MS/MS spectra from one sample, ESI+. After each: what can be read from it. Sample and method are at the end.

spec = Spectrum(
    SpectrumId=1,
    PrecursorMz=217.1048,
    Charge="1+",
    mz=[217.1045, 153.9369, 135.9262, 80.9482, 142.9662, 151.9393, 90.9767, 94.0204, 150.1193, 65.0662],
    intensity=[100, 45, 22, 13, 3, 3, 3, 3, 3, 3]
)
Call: Reads as inorganic or metal-containing ion. RT = 511 s

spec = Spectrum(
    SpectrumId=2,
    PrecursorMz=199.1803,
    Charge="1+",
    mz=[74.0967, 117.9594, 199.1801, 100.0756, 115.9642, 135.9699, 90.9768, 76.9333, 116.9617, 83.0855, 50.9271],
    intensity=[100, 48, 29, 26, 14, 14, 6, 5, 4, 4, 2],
    ion=["C4H12N+", "", "C11H23N2O+ (precursor)", "C5H10NO+ loss of C6H13N", "", "", "", "", "", "", ""]
)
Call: Likely formula C11H22N2O ([M+H]+, ion C11H23N2O+). RT = 523 s.
Structure candidates for C11H22N2O [M+H]+, most likely first: 3-cyclohexyl-1,1-diethylurea, CCN(CC)C(=O)NC1CCCCC1, p=49% | other, p=51%

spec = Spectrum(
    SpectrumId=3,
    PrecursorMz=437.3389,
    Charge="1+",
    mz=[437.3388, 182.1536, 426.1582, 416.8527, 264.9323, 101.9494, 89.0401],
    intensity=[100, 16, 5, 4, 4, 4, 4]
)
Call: Composition C28H46NaO2+; not identified further. Another ion of the same compound would help confirm this. RT = 526 s

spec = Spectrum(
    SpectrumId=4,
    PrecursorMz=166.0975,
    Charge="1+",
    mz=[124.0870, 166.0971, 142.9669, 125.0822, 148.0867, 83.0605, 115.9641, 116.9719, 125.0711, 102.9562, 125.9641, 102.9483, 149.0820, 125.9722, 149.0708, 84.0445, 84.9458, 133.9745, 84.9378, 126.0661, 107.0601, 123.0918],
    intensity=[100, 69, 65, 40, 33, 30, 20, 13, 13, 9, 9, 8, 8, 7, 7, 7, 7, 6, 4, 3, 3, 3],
    ion=["C6H10N3+ loss of C2H2O", "C8H12N3O+ (precursor)", "", "", "C8H10N3+ loss of H2O", "C4H7N2+ loss of C4H5NO", "", "", "C6H9N2O+ loss of C2H3N", "", "", "", "", "", "C8H9N2O+ loss of NH3", "C4H6NO+ loss of C4H6N2", "", "", "", "", "", ""]
)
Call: Likely formula C8H11N3O ([M+H]+, ion C8H12N3O+). RT = 527 s

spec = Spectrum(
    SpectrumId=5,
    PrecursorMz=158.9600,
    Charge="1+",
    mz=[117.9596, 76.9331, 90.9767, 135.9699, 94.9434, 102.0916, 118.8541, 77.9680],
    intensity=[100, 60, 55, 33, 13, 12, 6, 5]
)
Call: Reads as inorganic or metal-containing ion. RT = 514 s

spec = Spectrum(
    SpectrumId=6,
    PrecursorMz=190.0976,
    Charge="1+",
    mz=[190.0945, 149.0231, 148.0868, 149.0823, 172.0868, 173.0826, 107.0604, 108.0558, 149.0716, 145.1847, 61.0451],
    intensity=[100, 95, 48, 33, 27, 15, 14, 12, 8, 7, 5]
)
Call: Precursor loses H2O to 172.0868, C2H2O to 148.0868. Low-mass fragments fit 172.0868 C10H10N3+, 149.0823 C7H9N4+, 148.0868 C8H10N3+, 108.0558 C5H6N3+, 107.0604 C6H7N2+. RT = 525 s

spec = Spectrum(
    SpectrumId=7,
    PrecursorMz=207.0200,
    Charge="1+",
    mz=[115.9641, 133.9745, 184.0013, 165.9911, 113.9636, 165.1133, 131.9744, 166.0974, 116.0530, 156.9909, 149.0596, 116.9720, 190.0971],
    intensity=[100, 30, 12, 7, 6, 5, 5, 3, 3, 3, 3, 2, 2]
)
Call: Reads as inorganic or metal-containing ion. This scan alone may not settle the call. RT = 526 s

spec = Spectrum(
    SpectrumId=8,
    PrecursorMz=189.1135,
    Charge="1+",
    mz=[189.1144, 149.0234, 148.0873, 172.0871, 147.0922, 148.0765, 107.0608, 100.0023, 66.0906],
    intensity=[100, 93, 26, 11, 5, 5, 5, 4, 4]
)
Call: Likely formula C10H12N4 ([M+H]+, ion C10H13N4+). RT = 511 s

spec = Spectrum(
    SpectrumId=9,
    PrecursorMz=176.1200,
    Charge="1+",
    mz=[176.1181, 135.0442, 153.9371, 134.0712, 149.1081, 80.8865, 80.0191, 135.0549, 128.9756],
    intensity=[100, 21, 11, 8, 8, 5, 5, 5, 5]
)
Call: Precursor loses HCN to 149.1081. Low-mass fragments fit 134.0712 C7H8N3+. RT = 513 s

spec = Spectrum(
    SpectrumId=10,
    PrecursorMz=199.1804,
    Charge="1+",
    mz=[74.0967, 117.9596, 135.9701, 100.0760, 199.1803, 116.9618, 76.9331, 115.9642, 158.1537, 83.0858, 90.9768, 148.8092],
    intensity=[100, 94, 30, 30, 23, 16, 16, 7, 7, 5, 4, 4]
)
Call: Likely formula C11H22N2O ([M+H]+, ion C11H23N2O+). Much of the strong signal is not assigned to this ion. RT = 502 s

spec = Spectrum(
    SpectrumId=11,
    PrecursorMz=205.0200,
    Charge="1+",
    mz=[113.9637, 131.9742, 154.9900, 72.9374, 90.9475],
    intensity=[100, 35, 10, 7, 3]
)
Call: Reads as inorganic or metal-containing ion. RT = 516 s

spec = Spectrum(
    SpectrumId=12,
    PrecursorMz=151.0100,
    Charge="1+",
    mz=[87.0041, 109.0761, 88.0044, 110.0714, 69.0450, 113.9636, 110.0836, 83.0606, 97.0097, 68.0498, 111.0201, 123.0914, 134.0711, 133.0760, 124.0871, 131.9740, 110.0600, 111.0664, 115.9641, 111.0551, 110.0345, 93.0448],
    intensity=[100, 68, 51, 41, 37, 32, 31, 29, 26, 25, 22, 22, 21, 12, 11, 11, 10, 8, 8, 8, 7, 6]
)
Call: Unassigned. RT = 516 s

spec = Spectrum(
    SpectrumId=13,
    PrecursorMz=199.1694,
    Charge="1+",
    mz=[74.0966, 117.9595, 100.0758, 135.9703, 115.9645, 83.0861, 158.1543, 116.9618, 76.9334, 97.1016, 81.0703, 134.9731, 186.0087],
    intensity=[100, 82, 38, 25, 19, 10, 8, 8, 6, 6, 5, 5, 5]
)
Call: Likely formula C12H22O2 ([M+H]+, ion C12H23O2+). Much of the strong signal is not assigned to this ion. RT = 501 s

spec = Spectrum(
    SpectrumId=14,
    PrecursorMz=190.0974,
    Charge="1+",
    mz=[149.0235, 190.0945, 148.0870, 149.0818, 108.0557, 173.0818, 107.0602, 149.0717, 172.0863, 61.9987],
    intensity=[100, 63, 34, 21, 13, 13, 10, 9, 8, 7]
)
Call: Precursor loses C2H2O to 148.0870. Low-mass fragments fit 172.0863 C10H10N3+, 148.0870 C8H10N3+, 108.0557 C5H6N3+, 107.0602 C6H7N2+. RT = 503 s

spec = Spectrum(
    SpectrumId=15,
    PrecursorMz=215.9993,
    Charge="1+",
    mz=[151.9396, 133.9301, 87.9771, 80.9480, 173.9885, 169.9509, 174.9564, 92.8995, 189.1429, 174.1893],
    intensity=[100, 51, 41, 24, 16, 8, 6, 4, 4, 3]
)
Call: Reads as inorganic or metal-containing ion. RT = 512 s

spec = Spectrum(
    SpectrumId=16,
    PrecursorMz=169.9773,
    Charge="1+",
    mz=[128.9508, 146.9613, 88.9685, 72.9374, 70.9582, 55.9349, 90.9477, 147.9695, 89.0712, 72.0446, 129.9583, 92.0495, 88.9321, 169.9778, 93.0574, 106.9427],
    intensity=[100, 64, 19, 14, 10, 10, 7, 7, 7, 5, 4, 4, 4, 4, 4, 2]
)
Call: Reads as inorganic or metal-containing ion. RT = 522 s

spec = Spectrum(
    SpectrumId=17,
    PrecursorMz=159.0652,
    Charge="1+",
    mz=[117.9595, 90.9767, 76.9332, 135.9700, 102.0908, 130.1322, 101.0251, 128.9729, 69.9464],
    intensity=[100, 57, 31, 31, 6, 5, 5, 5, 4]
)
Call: Reads as inorganic or metal-containing ion. RT = 519 s

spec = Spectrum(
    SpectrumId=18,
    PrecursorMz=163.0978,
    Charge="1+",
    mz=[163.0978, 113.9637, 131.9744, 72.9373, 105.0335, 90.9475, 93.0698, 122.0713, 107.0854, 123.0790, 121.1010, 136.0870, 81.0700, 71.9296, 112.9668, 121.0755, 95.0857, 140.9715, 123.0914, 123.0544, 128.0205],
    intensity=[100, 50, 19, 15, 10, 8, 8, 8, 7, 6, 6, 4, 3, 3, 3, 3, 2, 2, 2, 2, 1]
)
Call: Best ion formula, uncertain: C8H11N4+. This spectrum alone may not be enough to confirm it. RT = 505 s

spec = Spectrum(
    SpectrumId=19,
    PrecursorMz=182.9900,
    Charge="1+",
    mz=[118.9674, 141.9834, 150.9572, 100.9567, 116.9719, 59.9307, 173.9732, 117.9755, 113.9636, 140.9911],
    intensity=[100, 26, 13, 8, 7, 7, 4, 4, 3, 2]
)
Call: Reads as inorganic or metal-containing ion. RT = 510 s

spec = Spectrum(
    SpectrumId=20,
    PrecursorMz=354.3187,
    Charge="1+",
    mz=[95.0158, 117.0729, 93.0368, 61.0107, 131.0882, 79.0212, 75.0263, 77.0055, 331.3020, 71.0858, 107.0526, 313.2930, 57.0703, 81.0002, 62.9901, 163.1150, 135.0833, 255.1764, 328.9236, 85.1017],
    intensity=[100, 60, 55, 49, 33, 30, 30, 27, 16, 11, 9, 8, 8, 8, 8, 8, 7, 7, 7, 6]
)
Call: Low-mass fragments fit 85.1017 C6H13+, 71.0858 C5H11+, 57.0703 C4H9+. RT = 516 s

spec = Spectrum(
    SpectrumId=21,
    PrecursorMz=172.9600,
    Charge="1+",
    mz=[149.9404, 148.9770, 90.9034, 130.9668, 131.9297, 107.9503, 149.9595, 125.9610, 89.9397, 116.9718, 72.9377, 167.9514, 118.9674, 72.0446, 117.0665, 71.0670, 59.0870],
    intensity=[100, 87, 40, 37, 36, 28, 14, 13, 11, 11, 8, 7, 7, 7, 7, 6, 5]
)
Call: Reads as inorganic or metal-containing ion. RT = 508 s

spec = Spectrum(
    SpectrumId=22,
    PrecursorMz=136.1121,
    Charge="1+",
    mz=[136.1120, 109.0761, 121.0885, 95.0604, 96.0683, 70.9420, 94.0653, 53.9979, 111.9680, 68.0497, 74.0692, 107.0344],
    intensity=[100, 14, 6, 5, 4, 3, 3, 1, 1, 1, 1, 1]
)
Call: Composition C9H14N+; not identified further. RT = 513 s

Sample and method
Species: Rattus norvegicus
Instrument: Q Exactive
Study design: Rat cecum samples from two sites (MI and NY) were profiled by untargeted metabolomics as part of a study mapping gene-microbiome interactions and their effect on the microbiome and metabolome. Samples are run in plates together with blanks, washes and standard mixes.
Material: cecum
Setting: site NY
Extract: 50% MeOH
Method: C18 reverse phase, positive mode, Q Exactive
Dataset: CMI - SEED - Cecum Metabolomics
Keywords: rat, cecum, SEED, CMI
Repository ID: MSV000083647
